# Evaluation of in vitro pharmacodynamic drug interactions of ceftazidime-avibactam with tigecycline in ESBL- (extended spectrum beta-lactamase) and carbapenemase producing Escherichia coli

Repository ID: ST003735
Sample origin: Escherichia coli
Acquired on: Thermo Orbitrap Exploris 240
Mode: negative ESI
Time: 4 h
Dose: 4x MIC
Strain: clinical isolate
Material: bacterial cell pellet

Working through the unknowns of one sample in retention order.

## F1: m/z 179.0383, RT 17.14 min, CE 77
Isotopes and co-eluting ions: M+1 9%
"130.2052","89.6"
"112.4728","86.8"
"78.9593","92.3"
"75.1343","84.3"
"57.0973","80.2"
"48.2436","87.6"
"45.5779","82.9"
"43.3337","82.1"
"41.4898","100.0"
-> Best ion formula, uncertain: C6H11O4S-. A better scan would help confirm this. Some main peaks are unassigned, so the spectrum may be mixed.

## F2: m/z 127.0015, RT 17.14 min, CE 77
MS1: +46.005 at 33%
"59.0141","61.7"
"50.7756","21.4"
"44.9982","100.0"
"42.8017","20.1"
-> Likely salt cluster ion: C3H4O4Na-.

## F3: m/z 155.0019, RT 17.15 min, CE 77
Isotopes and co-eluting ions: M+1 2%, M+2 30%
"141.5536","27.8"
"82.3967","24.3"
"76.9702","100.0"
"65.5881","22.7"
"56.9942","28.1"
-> Ion formula C3H7O5S-; adduct and structure open. A better scan would help confirm this.

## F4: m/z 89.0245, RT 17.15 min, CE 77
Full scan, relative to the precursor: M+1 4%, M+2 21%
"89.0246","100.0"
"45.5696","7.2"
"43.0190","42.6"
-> Ion formula C3H5O3-; adduct and structure open. A better scan would help confirm this.
Peak assignments: 43.0190 C2H3O- loss of CH2O2 | 89.0246 C3H5O3- (precursor)

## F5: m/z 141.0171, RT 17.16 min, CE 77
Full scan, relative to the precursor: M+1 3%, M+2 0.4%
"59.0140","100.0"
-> Best ion formula, uncertain: C4H6NaO4-. This ion alone may not settle the call.
Peak assignments: 59.0140 C2H3O2- loss of C2H3NaO2

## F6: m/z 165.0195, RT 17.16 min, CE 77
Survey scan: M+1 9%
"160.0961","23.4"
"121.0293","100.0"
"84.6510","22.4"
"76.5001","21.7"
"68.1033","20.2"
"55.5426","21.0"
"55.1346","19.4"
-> Ion formula C8H5O4-; adduct and structure open. A better scan would help confirm this. Some main peaks are unassigned, so the spectrum may be mixed.

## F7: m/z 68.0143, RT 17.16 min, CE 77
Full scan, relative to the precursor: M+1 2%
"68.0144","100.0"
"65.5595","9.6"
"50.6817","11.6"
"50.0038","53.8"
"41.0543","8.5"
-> Ion C3H2NO-, likely [M-H]- of C3H3NO; structure open. A better scan would help confirm this.
Peak assignments: 50.0038 C3N- loss of H2O | 68.0144 C3H2NO- (precursor)

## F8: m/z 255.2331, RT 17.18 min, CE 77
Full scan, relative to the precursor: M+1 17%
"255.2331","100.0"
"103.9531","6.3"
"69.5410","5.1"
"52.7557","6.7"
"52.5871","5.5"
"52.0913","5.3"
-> Ion formula C16H31O2-; adduct and structure open. A better scan would help confirm this.

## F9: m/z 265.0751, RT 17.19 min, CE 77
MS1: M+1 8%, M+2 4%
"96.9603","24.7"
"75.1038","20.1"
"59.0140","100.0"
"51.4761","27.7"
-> Ion C10H17O6S-, likely [M-H]- of C10H18O6S; structure open.
Peak assignments: 59.0140 C2H3O2- | 96.9603 HO4S-

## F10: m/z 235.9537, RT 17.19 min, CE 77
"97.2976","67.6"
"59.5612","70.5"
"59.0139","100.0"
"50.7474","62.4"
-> Reads as inorganic or metal-containing ion. A better scan would help confirm this.

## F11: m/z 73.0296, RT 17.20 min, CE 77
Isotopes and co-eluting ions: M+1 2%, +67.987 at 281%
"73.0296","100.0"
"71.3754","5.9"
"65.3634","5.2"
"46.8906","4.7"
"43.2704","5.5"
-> Ion formula C3H5O2-; adduct and structure open. A better scan would help confirm this.

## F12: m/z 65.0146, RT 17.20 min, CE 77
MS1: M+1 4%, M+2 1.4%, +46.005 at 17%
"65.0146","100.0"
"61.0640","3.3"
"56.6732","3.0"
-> Ion formula C3HN2-; adduct and structure open. A better scan would help confirm this.

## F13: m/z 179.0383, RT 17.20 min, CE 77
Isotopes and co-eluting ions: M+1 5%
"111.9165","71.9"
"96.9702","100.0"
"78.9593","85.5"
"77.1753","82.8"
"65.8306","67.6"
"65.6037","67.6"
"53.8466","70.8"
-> Best ion formula, uncertain: C6H11O4S-. A better scan would help confirm this. Some main peaks are unassigned, so the spectrum may be mixed.

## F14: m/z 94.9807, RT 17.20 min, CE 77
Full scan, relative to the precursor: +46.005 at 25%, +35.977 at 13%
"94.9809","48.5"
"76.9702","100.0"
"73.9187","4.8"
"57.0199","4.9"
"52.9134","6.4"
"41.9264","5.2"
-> Ion formula CH3O3S-; adduct and structure open. A better scan would help confirm this.
Peak assignments: 76.9702 CHO2S- loss of H2O | 94.9809 CH3O3S- (precursor)
Chance of each structure for CH4O3S [M-H]-: C=S(=O)(O)O: 8% | Methanesulfonic acid, CS(=O)(=O)O: 5% | none of these: 87%

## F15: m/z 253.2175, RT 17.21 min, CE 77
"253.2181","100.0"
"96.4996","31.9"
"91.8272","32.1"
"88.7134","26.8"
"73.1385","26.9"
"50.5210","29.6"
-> Ion formula C16H29O2-; adduct and structure open. A better scan would help confirm this. Some main peaks are unassigned, so the spectrum may be mixed. The spectrum may be mixed.

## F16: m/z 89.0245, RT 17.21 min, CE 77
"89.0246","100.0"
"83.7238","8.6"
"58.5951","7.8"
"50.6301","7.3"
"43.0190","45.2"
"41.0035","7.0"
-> Ion formula C3H5O3-; adduct and structure open.
Peak assignments: 41.0035 C2HO- loss of CH4O2 | 43.0190 C2H3O- loss of CH2O2 | 89.0246 C3H5O3- (precursor)

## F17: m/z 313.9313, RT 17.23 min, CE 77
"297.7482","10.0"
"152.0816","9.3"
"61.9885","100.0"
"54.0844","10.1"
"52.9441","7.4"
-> Reads as inorganic or metal-containing ion. A better scan would help confirm this.

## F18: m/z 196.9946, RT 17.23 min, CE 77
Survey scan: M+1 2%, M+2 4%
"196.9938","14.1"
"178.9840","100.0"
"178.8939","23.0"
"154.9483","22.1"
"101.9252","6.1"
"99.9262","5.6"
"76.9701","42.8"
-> Reads as inorganic or metal-containing ion.

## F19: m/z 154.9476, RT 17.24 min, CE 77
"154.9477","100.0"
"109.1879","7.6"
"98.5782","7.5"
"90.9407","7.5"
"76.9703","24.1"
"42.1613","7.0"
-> Ion formula C2H3O4S2-; adduct and structure open. A better scan would help confirm this. The spectrum may be mixed.
